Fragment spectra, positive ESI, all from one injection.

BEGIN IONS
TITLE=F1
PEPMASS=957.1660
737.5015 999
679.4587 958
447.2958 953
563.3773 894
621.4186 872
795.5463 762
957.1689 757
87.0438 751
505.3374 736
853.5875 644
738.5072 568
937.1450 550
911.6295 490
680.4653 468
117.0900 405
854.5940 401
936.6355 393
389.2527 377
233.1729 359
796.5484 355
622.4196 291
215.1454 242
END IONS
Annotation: By mass alone: 87.0438 C4H7O2+. Retention 9.9 min.

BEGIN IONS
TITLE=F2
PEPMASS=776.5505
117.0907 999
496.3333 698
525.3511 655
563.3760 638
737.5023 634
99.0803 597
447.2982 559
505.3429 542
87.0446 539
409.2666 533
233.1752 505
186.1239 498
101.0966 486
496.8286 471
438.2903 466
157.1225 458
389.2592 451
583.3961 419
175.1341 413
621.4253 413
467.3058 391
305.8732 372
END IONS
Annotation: By mass alone: 157.1225 C9H17O2+, 117.0907 C6H13O2+, 101.0966 C6H13O+, 99.0803 C6H11O+, 87.0446 C4H7O2+. Retention 9.9 min.

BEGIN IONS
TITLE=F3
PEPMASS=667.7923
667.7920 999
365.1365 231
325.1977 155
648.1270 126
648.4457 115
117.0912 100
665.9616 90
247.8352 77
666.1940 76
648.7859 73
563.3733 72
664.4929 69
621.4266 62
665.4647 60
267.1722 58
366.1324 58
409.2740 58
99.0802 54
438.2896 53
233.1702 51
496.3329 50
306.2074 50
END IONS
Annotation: Likely inorganic or metal-containing ion. This scan alone may not settle the call. Confidence 0.70. Retention 9.9 min.

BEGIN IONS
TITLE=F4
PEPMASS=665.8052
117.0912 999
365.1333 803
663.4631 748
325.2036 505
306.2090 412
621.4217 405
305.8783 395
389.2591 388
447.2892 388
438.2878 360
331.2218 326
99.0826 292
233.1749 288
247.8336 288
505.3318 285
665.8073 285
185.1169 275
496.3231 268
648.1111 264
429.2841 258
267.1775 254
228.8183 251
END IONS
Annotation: Likely inorganic or metal-containing ion. This scan alone may not settle the call. Confidence 0.78. Retention 9.9 min.

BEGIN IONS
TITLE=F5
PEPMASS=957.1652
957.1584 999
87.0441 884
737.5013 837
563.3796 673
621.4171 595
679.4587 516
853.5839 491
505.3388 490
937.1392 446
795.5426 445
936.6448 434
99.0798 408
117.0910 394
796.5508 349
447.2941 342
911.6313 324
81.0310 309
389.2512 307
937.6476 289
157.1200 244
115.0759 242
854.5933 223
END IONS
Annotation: By mass alone: 117.0910 C6H13O2+, 115.0759 C6H11O2+, 87.0441 C4H7O2+. Retention 9.9 min.

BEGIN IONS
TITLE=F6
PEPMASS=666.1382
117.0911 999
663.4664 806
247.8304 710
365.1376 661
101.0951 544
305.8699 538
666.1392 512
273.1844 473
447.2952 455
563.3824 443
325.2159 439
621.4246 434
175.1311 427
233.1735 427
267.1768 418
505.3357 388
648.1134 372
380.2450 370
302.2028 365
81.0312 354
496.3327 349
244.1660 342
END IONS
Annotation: Likely inorganic or metal-containing ion. This scan alone may not settle the call. Confidence 0.76. Retention 9.9 min.

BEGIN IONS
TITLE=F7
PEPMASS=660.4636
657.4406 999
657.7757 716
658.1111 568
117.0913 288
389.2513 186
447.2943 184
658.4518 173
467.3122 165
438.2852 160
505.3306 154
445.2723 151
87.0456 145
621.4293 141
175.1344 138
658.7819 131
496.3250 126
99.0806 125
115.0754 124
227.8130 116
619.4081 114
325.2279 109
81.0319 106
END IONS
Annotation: By mass alone: 117.0913 C6H13O2+, 115.0754 C6H11O2+, 99.0806 C6H11O+. Retention 9.9 min.

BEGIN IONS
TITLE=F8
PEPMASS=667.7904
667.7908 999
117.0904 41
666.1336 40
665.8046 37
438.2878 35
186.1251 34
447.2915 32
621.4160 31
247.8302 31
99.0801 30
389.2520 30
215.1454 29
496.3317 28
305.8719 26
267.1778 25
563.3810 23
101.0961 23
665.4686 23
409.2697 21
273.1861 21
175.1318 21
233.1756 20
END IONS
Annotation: Likely inorganic or metal-containing ion. This scan alone may not settle the call. Confidence 0.78. Retention 9.9 min.

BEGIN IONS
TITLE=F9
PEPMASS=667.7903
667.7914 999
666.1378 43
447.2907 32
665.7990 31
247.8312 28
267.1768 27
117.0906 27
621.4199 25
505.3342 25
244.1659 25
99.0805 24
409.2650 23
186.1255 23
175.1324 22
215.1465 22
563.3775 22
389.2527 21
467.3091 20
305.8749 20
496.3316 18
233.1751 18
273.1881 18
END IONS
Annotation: Likely inorganic or metal-containing ion. This scan alone may not settle the call. Confidence 0.78. Retention 10.0 min.

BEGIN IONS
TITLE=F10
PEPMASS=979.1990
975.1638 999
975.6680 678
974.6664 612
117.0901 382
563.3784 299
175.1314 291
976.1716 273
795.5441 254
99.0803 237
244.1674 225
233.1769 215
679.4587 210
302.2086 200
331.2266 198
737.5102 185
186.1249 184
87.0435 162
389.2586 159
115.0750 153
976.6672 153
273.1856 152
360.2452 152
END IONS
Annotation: By mass alone: 115.0750 C6H11O2+, 99.0803 C6H11O+. Retention 10.0 min.

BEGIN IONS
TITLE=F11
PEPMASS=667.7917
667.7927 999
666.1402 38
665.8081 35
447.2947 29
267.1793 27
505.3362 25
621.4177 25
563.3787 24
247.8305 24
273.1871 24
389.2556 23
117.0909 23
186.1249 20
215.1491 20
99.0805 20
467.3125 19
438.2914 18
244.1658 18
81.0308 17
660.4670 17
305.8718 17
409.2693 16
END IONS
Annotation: Likely inorganic or metal-containing ion. This scan alone may not settle the call. Confidence 0.78. Retention 10.0 min.

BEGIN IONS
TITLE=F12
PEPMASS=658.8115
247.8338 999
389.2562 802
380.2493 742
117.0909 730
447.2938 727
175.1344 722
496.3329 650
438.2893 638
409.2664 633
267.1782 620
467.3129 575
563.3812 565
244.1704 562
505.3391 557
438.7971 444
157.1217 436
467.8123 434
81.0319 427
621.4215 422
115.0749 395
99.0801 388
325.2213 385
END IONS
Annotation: By mass alone: 117.0909 C6H13O2+, 99.0801 C6H11O+. Retention 10.0 min.

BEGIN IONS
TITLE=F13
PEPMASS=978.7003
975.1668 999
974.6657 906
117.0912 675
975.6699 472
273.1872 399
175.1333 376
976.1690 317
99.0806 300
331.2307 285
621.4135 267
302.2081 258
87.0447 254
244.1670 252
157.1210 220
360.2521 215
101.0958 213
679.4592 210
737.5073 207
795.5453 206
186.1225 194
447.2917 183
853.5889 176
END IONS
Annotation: By mass alone: 117.0912 C6H13O2+, 101.0958 C6H13O+, 99.0806 C6H11O+. Retention 10.0 min.

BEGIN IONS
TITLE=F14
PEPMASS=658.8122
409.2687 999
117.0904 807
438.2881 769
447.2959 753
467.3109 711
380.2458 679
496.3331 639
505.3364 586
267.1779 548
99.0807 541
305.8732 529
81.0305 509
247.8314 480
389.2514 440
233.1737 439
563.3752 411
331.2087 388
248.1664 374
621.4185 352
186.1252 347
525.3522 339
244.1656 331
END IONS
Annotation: By mass alone: 99.0807 C6H11O+. Retention 10.0 min.

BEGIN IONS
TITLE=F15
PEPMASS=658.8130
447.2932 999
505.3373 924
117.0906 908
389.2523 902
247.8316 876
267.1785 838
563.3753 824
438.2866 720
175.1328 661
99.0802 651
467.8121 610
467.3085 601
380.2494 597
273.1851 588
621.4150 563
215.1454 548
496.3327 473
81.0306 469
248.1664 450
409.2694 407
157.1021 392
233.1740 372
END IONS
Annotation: By mass alone: 117.0906 C6H13O2+, 99.0802 C6H11O+. Retention 10.0 min.

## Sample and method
Source: Homo sapiens
Mass spectrometer: maXis
Sample metadata: material: feces
Dataset: Danone fermentation study
Repository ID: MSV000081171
